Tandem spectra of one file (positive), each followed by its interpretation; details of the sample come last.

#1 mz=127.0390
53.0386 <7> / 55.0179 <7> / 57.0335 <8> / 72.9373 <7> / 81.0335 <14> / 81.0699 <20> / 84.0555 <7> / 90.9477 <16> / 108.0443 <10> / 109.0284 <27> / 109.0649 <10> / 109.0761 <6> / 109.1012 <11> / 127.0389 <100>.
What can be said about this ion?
Mass differences fit H2O to 109.0284, CH2O2 to 81.0335. The ion is C6H7O3+. The spectrum may be mixed. Observed at 0.8 min. CE 25.

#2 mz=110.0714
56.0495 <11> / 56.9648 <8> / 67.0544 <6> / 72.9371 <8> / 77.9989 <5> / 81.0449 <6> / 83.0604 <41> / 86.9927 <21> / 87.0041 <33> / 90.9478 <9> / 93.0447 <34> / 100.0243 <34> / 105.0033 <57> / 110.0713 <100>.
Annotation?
Mass differences fit NH3 to 93.0447, HCN to 83.0604. The ion is C5H8N3+. Possibly formed in the source. The spectrum may be mixed. Observed at 1.4 min. CE 25.

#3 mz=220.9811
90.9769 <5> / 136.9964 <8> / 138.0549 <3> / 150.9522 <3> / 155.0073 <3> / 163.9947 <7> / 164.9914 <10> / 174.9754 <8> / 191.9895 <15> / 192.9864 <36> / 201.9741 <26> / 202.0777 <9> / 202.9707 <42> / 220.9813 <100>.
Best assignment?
Mass differences fit H2O to 202.9707, CO to 192.9864, CH2O2 to 174.9754. Formula: undetermined. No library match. Observed at 1.5 min. CE 25.

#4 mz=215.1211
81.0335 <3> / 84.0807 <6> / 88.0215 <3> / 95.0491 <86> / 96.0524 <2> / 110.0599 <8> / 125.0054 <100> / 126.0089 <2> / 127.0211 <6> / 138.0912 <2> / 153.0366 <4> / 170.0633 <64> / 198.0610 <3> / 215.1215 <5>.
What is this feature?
Mass differences fit C2H7N to 170.0633. The ion is C10H19N2OS+. (p = 0.97). Observed at 1.5 min. CE 25.

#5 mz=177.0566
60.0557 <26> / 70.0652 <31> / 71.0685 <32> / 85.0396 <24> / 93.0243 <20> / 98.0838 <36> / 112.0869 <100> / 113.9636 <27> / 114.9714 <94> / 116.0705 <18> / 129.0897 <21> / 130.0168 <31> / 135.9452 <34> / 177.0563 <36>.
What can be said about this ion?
Low-mass fragments fit 116.0705 C5H10NO2+, 112.0869 C5H10N3+. Formula: undetermined. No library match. Observed at 1.5 min. CE 25.

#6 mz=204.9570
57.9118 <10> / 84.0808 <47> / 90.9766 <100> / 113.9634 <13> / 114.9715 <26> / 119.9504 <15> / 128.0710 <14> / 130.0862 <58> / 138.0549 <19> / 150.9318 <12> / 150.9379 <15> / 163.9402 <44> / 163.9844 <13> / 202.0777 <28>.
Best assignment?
Likely inorganic or metal-containing ion. (p = 0.65). Observed at 1.5 min. CE 25.

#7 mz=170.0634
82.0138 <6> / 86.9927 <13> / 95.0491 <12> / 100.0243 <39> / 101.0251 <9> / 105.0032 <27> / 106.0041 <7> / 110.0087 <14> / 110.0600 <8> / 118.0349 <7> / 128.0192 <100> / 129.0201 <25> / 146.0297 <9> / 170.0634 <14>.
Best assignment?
The ion is C8H12NOS+. Possibly formed in the source. Much of the strong signal is not assigned to this ion. Observed at 1.6 min. CE 25.

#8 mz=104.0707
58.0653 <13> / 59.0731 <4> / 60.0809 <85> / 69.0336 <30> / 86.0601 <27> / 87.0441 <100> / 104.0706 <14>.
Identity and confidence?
Mass differences fit NH3 to 87.0441, CO2 to 60.0809. [M+H]+ of C4H9NO2; best candidate, uncertain: gamma-Aminobutyric acid, NCCCC(=O)O. (p = 0.58) The spectrum may be mixed. Observed at 1.6 min. CE 25.
Ranked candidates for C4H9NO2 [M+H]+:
  gamma-Aminobutyric acid, NCCCC(=O)O (0.58)
  3-Aminobutanoic acid, CC(N)CC(=O)O (0.04)
  other (0.38)

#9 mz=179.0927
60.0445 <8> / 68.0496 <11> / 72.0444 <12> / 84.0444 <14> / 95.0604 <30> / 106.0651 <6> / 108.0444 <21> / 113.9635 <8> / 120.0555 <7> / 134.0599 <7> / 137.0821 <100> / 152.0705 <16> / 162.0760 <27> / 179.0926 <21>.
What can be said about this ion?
Mass differences fit C2H2O to 137.0821. Ion formula probably C8H11N4O+. (p = 0.53). Observed at 1.6 min. CE 25.

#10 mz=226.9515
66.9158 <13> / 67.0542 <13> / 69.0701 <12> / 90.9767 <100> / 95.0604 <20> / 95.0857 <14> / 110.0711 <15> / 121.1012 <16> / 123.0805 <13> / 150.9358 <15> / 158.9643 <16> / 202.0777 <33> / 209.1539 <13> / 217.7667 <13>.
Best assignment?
Likely salt cluster ion: C3HO4F3Na3+. This scan alone may not settle the call. (p = 0.95) The spectrum may be mixed. Observed at 1.6 min. CE 25.

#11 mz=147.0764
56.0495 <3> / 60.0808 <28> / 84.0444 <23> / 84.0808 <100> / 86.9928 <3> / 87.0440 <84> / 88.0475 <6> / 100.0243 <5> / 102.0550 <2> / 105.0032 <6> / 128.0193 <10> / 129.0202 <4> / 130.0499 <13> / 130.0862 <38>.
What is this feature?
Ion C5H11N2O3+, likely [M+H]+ of C5H10N2O3; structure open. Class: Carboxylic acids and derivatives. (p = 0.93) The spectrum may be mixed. Observed at 1.7 min. CE 25.
Ranked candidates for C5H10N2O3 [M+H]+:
  Glycyl-Alanine, CC(NC(=O)CN)C(=O)O (0.18)
  Glutamine, NC(=O)CCC(N)C(=O)O (0.06)
  other (0.76)

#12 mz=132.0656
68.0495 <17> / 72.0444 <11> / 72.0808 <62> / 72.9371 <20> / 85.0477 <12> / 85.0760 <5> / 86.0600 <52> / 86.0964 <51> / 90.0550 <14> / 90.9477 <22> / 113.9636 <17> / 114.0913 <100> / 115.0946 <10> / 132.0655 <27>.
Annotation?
Mass differences fit CH2O2 to 86.0600. Ion formula probably C5H10NO3+. Much of the strong signal is not assigned to this ion. The spectrum may be mixed. Observed at 1.7 min. CE 25.

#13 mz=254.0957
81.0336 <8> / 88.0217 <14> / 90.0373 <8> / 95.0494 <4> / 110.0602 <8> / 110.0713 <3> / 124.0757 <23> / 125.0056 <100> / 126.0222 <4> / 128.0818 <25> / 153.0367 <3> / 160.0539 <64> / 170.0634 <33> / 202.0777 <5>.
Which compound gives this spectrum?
Ion formula probably C11H16N3O2S+. (p = 0.78). Observed at 1.8 min. CE 25.

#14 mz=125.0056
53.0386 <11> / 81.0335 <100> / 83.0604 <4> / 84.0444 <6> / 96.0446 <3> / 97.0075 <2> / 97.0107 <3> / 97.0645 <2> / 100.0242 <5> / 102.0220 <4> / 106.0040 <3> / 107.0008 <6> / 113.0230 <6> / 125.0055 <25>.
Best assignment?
Low-mass fragments fit 53.0386 C4H5+. Ranked ion formulas (unconfirmed): C6H5OS+ (score 0.71, explains 35%). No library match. Observed at 1.8 min. CE 25.

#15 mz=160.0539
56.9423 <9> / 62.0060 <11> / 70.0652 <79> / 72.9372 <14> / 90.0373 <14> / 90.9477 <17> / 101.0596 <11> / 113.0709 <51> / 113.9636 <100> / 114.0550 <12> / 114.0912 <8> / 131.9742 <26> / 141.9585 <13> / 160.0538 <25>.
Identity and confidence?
Low-mass fragments fit 113.0709 C5H9N2O+, 101.0596 C5H9O2+, 70.0652 C4H8N+. Formula: undetermined. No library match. The spectrum may be mixed. Observed at 1.8 min. CE 25.

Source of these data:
Organism: Homo sapiens
Instrument: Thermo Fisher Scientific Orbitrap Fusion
Extract: methanol
Clinical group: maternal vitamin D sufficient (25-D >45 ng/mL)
Material: infant stool
Run details: vitamin d status: High; sample source: Infant Stool MS Ionization; chromatography: Reversed phase; Phenomenex Luna C18 (100 mm x 1 mm, 3-micron, 100 angstrom Pore)
Data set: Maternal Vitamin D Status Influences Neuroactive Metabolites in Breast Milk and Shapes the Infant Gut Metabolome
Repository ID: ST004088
